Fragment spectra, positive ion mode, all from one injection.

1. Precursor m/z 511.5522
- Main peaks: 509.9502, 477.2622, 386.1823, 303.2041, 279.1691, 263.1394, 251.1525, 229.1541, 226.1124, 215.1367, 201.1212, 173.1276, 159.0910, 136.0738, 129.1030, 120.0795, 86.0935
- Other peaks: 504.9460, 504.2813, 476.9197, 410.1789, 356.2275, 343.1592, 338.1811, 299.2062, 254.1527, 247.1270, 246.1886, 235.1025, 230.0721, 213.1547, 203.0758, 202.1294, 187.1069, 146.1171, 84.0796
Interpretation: By mass alone: 159.0910 C10H11N2+, 146.1171 C7H16NO2+, 120.0795 C8H10N+, 84.0796 C5H10N+. Often a marker: 159.0910 (tryptophan immonium), 120.0795 (phenylalanine immonium), 84.0796 (lysine or pipecolate immonium); isomers are possible. RT 219 s.

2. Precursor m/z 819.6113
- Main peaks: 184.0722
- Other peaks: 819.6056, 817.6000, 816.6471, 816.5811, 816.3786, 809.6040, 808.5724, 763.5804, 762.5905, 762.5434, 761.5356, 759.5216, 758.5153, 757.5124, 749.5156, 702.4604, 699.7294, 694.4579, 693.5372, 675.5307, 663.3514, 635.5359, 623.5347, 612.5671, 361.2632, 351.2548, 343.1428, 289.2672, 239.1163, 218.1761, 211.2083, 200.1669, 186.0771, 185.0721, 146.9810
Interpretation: Tentatively the lipid PC O-40:7 (C48H84NO7P, [M+H]+). What was isolated is the M+1 isotope of that ion. RT 739 s.

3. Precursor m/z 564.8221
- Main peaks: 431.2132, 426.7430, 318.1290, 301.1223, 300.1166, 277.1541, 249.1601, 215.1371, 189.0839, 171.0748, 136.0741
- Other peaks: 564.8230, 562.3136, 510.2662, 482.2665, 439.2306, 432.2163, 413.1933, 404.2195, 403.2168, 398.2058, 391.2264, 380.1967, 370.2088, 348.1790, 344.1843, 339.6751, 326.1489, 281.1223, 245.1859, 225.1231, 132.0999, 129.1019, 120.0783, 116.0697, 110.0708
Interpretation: By mass alone: 171.0748 C7H11N2O3+, 129.1019 C6H13N2O+, 116.0697 C5H10NO2+. RT 207 s.

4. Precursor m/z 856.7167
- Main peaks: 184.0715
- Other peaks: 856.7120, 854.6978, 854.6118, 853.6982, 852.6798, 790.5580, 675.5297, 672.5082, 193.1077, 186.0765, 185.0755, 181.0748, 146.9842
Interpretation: Tentatively the lipid PC O-42:2 (C50H98NO7P, [M+H]+). A better scan would help confirm this. RT 787 s.
Peak assignments: m/z 675.5297 C38H76O7P+; m/z 856.7120 C50H99NO7P+ (precursor)

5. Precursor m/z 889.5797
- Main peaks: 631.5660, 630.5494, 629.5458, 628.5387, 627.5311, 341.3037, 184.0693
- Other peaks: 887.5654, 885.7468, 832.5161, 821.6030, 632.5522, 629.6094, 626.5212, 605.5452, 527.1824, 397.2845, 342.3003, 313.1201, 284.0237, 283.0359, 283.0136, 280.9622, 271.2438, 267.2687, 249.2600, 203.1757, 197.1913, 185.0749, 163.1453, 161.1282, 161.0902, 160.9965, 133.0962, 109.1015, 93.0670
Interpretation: Ion C47H86O13P+, likely [M+H]+ of C47H85O13P; structure open. Likely class: Glycerophospholipids. RT 522 s.
Peak assignments: m/z 283.0136 C15H8O4P+; m/z 313.1201 C22H17O2+; m/z 341.3037 C21H41O3+; m/z 527.1824 C21H36O13P+; m/z 605.5452 C39H73O4+; m/z 627.5311 C41H71O4+; m/z 628.5387 C41H72O4+•; m/z 629.5458 C41H73O4+

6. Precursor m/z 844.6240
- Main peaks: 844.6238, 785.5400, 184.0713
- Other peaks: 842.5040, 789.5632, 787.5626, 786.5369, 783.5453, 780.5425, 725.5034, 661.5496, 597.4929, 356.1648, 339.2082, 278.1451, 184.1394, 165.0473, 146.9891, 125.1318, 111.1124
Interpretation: Tentatively the lipid PC O-42:8 (C50H86NO7P, [M+H]+). A better scan would help confirm this. RT 743 s.
Peak assignments: m/z 125.1318 C9H17+; m/z 339.2082 C26H27+; m/z 785.5400 C47H78O7P+ (loss of C3H9N); m/z 786.5369 C46H77NO7P+ (loss of C4H10); m/z 844.6238 C50H87NO7P+ (precursor)

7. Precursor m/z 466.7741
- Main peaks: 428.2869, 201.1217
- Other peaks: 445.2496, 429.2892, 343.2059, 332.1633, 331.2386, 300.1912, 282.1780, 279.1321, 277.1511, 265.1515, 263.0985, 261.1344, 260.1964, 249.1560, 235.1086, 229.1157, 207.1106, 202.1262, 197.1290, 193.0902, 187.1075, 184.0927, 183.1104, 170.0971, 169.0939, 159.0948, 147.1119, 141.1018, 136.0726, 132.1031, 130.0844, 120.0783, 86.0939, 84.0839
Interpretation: By mass alone: 147.1119 C6H15N2O2+, 141.1018 C7H13N2O+. RT 224 s.

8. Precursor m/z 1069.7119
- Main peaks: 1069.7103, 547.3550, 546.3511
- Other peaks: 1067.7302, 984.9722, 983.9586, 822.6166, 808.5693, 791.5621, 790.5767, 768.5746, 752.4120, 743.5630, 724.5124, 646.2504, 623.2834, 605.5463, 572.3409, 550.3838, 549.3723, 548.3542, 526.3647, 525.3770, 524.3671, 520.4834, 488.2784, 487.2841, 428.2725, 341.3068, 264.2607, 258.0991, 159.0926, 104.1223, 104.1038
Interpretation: Tentative composition C52H108N2NaO14P2+. Much of the strong signal is not assigned to this ion. RT 444 s.

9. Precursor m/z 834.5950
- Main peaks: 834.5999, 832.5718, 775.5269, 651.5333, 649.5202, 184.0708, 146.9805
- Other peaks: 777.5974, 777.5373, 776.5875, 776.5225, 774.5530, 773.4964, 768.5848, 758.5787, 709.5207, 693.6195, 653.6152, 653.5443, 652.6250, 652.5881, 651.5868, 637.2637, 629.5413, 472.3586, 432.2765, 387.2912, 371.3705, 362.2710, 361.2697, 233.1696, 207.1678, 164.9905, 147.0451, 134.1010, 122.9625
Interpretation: The ion is C48H85NO8P+. A better scan would help confirm this. RT 735 s.

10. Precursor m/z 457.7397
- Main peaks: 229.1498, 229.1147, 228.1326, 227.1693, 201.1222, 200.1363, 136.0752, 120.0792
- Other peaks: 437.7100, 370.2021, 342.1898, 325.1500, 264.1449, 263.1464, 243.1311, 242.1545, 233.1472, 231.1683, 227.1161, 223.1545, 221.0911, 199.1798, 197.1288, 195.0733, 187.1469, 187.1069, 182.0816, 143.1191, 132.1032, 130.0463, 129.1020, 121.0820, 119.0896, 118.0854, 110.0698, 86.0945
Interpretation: By mass alone: 136.0752 C8H10NO+, 120.0792 C8H10N+, 118.0854 C5H12NO2+, 110.0698 C5H8N3+. Often a marker: 136.0752 (tyrosine immonium), 120.0792 (phenylalanine immonium), 110.0698 (histidine immonium); isomers are possible. RT 223 s.

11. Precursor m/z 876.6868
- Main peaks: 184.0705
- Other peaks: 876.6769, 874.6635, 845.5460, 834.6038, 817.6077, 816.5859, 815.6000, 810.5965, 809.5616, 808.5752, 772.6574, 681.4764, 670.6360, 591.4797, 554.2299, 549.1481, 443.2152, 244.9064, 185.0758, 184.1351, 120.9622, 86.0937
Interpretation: The ion is C52H95NO7P+. A better scan would help confirm this. RT 671 s.

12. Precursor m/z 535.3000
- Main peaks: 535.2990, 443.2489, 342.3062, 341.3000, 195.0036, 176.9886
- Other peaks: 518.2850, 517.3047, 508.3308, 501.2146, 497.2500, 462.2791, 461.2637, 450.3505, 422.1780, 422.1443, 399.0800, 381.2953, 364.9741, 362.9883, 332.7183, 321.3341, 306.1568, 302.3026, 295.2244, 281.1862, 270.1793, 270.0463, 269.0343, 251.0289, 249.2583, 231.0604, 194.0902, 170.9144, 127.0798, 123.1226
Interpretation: Probably LPG 18:0, C24H49O9P, as [M+Na]+. RT 450 s.

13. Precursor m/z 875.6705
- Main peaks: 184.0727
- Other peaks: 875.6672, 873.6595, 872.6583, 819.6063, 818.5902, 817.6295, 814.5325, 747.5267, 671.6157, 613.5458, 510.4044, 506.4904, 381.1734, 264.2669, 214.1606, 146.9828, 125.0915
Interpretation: Tentatively the lipid PC O-44:7 (C52H92NO7P, [M+H]+). What was isolated is the M+1 isotope of that ion. RT 647 s.

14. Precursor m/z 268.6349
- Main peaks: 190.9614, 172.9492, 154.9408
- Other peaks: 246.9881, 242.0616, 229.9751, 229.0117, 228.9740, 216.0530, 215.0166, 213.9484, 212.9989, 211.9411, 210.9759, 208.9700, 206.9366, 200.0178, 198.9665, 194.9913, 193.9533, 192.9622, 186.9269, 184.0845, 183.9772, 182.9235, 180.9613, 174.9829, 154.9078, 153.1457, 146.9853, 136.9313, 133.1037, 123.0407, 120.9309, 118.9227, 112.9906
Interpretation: Likely inorganic or metal-containing ion. RT 411 s.

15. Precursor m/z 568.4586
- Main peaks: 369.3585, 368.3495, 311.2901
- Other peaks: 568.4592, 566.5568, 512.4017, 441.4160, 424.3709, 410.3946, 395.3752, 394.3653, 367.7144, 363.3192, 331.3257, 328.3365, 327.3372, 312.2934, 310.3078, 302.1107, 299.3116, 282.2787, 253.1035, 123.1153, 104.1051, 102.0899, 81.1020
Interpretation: Ion C33H62NO6+, likely [M+H]+ of C33H61NO6; structure open. A better scan would help confirm this. RT 546 s.
Peak assignments: m/z 102.0899 C5H12NO+; m/z 123.1153 C9H15+; m/z 310.3078 C20H40NO+; m/z 368.3495 C23H46NO2+; m/z 394.3653 C25H48NO2+; m/z 410.3946 C26H52NO2+; m/z 568.4592 C33H62NO6+ (precursor)
Chance of each structure for C33H61NO6 [M+H]+: CCCCCCCCCCCCCCCCCC(=O)OCCN1C(C)(C)CC(OC(=O)CCC(=O)O)CC1(C)C (in silico), p=0.16; something else, p=0.84

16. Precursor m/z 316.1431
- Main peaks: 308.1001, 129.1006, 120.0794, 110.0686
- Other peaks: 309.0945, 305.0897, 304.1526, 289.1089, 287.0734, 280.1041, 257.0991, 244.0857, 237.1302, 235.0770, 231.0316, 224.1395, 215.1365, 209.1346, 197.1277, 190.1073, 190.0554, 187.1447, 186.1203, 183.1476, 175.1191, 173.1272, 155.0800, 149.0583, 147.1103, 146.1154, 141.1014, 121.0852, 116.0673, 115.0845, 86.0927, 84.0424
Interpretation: By mass alone: 173.1272 C8H17N2O2+, 141.1014 C7H13N2O+, 120.0794 C8H10N+. Often a marker: 120.0794 (phenylalanine immonium); isomers are possible. RT 179 s.

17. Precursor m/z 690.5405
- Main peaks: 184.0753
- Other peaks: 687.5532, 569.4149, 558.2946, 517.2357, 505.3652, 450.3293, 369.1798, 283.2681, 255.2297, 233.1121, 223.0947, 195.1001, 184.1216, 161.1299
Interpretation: Tentative composition C38H77NO7P+. RT 763 s.

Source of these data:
Species: Homo sapiens
Acquired on: maXis
Sample metadata: extract: ethyl acetate and methanol; material: sputum; method: Bruker maXis Impact II, C18 reversed-phase LC-MS/MS; clinical group: cystic fibrosis
Project: Longitudinal CF Sputum Samples
Tags: Cystic Fibrosis
